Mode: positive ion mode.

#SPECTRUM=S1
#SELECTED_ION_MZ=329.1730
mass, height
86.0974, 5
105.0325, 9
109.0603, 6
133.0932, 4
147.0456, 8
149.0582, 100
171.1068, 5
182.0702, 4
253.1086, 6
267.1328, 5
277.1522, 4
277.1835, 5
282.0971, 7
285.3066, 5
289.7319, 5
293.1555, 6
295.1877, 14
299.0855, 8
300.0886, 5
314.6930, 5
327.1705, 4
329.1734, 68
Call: Ion formula C20H25O4+; adduct and structure open. A better scan would help confirm this. RT = 3.7 min.
Annotated peaks: 105.0325 C7H5O+; 149.0582 C9H9O2+ (loss of C11H16O2)

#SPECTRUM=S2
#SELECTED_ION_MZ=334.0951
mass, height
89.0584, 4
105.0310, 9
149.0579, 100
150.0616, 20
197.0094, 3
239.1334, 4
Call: Candidate ion formulas, none certain: C16H17ClN3O3+ 0.15. RT = 2.1 min

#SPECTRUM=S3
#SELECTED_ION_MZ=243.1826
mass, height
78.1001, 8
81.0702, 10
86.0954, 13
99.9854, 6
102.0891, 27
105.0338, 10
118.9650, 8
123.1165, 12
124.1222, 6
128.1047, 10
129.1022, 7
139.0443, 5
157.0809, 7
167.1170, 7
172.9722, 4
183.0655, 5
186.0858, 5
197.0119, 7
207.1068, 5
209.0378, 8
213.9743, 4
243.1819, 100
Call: Low-mass fragments fit 167.1170 C9H15N2O+, 123.1165 C9H15+, 86.0954 C5H12N+. Commonly read as 86.0954 (leucine or isoleucine immonium), though other structures fit. RT = 1.7 min

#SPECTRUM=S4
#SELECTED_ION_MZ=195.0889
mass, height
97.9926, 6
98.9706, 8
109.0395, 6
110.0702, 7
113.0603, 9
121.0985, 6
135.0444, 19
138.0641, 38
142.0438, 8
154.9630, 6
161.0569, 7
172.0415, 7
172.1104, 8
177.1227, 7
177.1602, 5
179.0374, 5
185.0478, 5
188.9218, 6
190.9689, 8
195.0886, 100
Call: No confident match or formula. RT = 1.8 min

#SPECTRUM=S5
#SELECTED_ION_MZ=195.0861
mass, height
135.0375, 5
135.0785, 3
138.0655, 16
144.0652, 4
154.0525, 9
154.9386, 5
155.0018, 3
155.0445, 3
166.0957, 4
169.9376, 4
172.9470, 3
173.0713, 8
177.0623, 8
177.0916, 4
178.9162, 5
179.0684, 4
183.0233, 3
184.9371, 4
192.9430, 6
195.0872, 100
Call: Low-mass fragments fit 144.0652 C6H10NO3+. RT = 1.9 min

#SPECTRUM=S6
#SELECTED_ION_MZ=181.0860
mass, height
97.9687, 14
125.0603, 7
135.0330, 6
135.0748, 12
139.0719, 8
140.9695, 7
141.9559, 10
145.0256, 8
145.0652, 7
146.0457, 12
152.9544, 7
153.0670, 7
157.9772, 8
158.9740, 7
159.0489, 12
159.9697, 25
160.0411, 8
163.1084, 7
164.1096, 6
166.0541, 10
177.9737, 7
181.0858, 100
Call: Ion formula C10H13O3+; adduct and structure open. A better scan would help confirm this. RT = 2.0 min

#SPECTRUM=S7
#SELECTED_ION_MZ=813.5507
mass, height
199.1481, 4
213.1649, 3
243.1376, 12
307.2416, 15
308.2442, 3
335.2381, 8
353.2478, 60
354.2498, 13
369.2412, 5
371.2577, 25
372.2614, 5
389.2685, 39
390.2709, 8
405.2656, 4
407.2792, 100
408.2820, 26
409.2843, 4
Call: Best ion formula, uncertain: C48H77O10+. A better scan would help confirm this. RT = 4.2 min

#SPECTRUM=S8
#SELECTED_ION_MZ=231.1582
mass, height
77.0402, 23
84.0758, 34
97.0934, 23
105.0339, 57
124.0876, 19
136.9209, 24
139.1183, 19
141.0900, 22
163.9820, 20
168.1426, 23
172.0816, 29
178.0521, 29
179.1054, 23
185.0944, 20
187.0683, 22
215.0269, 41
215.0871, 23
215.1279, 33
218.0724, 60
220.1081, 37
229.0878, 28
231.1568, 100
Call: Best ion formula, uncertain: C12H23O4+. A better scan would help confirm this. Some main peaks are unassigned, so the spectrum may be mixed. RT = 2.9 min

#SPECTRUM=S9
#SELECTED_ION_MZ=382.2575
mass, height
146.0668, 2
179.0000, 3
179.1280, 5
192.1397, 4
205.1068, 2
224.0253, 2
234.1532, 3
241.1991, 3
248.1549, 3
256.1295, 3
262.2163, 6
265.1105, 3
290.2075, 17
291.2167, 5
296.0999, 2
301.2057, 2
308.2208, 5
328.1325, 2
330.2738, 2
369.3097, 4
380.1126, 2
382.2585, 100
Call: Best ion formula, uncertain: C21H36NO5+. A better scan would help confirm this. RT = 3.4 min

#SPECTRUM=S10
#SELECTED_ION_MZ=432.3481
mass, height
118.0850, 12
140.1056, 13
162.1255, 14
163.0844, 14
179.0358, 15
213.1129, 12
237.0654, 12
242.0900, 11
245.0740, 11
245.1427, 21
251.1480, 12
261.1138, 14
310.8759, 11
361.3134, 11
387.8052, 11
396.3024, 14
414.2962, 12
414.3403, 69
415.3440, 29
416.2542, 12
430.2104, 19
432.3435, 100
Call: Best ion formula, uncertain: C27H46NO3+. RT = 3.9 min

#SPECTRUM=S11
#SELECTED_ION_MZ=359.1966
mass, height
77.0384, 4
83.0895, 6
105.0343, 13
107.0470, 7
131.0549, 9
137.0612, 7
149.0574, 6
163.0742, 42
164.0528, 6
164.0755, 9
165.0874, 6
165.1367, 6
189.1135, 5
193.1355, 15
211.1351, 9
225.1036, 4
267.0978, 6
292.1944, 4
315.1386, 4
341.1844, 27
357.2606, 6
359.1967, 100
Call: Neutral losses: H2O to 341.1844. Low-mass fragments fit 165.1367 C10H17N2+, 77.0384 C6H5+. RT = 3.1 min

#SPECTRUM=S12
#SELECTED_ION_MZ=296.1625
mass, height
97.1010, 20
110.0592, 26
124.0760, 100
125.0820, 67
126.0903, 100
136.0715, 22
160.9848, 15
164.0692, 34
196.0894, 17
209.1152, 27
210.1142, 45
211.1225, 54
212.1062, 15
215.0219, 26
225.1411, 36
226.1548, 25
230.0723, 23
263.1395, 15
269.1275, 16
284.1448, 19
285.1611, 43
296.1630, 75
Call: Best ion formula, uncertain: C19H22NO2+. A better scan would help confirm this. Some main peaks are unassigned, so the spectrum may be mixed. RT = 3.5 min

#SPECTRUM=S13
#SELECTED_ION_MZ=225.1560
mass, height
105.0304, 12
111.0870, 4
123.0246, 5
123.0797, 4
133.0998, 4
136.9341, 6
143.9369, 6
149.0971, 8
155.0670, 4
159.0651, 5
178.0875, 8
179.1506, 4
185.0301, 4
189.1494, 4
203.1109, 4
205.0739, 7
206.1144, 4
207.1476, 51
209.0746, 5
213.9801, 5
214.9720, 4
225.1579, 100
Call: No confident match or formula. RT = 2.3 min

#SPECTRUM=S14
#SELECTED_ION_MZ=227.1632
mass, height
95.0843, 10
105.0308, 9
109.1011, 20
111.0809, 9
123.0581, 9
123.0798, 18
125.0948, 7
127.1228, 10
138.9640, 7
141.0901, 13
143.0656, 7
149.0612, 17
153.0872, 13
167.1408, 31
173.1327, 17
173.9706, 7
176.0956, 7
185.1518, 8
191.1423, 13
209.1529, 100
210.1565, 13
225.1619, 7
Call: Best ion formula, uncertain: C13H23O3+. RT = 4.1 min.
Annotated peaks: 95.0843 C7H11+ (loss of C6H12O3); 109.1011 C8H13+ (loss of C5H10O3); 123.0798 C8H11O+ (loss of C5H12O2); 125.0948 C8H13O+ (loss of C5H10O2); 141.0901 C8H13O2+ (loss of C5H10O); 185.1518 C11H21O2+ (loss of C2H2O); 191.1423 C13H19O+ (loss of 2 H2O); 209.1529 C13H21O2+ (loss of H2O)

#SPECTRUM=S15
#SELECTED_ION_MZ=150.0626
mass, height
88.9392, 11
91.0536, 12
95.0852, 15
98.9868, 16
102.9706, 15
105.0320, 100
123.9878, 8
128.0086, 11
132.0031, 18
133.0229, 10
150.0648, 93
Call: Unassigned. RT = 1.1 min

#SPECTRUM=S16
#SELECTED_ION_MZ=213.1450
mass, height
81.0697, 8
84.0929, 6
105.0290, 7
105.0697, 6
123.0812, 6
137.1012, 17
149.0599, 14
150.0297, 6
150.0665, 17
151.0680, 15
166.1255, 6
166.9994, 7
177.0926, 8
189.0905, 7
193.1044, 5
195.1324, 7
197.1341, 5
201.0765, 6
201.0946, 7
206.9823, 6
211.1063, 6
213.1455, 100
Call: Neutral losses: H2O to 195.1324. RT = 3.8 min

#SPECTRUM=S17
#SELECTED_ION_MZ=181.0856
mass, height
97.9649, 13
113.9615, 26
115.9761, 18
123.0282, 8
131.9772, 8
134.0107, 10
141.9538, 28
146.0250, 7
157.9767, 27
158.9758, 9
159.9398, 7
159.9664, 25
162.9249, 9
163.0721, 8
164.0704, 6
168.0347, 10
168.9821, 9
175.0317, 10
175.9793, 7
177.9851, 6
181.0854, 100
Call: Best ion formula, uncertain: C10H13O3+. A better scan would help confirm this. Some main peaks are unassigned, so the spectrum may be mixed. RT = 1.1 min

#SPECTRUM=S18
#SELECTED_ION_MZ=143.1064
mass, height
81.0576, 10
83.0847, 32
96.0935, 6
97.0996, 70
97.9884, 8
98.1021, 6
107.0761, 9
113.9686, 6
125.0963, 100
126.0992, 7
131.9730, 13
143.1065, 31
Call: Ion formula C8H15O2+; adduct and structure open. This ion alone may not settle the call. RT = 2.6 min

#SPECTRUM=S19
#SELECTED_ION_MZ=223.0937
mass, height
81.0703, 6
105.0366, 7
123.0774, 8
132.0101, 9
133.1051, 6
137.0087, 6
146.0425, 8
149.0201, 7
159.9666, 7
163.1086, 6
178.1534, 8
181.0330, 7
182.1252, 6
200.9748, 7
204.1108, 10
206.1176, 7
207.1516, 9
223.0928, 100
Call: Best ion formula, uncertain: C10H16NaO4+. A better scan would help confirm this. RT = 3.2 min

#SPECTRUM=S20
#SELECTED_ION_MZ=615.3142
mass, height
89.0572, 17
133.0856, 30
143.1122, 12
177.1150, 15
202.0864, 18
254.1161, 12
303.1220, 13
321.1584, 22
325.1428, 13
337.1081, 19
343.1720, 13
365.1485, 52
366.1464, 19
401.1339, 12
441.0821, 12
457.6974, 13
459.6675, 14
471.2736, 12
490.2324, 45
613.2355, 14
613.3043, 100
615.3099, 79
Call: Likely formula C33H44N4O6 ([M+Na]+, ion C33H44N4NaO6+). A better scan would help confirm this. RT = 3.5 min.
Possible structures for C33H44N4O6 [M+Na]+ (probability): Urobilinogen, CCC1=C(C)C(Cc2[nH]c(Cc3[nH]c(CC4NC(=O)C(C)=C4CC)c(C)c3CCC(=O)O)c(CCC(=O)O)c2C)NC1=O, p=0.34; none of these, p=0.66
Annotated peaks: 254.1161 C16H16NO2+; 337.1081 C12H18N4NaO6+; 343.1720 C16H24N4NaO3+; 615.3099 precursor

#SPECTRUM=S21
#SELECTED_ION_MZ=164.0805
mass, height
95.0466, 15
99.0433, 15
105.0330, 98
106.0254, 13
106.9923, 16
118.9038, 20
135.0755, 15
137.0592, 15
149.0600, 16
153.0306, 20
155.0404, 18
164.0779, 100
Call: Low-mass fragments fit 99.0433 C5H7O2+. RT = 1.2 min

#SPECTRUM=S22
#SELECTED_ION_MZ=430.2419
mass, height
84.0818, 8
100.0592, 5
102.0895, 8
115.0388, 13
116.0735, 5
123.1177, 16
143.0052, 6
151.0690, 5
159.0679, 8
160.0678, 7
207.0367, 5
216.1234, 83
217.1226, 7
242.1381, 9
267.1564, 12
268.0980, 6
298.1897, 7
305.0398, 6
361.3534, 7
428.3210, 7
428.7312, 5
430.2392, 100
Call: Best ion formula, uncertain: C21H36NO8+. A better scan would help confirm this. RT = 2.8 min

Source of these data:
Organism: Homo sapiens
Acquired on: maXis
Material: feces
Dataset: Danone fermentation study
Tags: fecal, fermentation, fermented foods
MassIVE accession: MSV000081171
